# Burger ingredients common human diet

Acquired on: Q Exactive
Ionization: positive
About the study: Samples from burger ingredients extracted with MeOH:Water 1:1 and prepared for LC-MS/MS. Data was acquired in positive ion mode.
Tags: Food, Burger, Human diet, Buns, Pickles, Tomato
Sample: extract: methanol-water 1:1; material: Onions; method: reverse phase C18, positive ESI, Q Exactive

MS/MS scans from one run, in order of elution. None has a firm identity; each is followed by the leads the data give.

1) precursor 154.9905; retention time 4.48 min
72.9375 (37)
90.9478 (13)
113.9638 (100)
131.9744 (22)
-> Reads as inorganic or metal-containing ion.

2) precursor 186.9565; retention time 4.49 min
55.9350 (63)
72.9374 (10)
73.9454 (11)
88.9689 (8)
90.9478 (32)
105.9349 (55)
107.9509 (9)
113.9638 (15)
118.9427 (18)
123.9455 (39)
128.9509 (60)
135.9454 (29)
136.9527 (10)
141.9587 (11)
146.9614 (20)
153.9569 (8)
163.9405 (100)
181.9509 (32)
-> Reads as inorganic or metal-containing ion.

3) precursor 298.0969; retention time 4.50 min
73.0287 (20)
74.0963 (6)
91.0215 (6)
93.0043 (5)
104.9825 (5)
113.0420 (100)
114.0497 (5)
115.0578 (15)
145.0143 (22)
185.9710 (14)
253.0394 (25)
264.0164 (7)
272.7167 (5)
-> Mass differences fit C2H7N to 253.0394. Low-mass fragments fit 74.0963 C4H12N+, 73.0287 C3H5O2+.
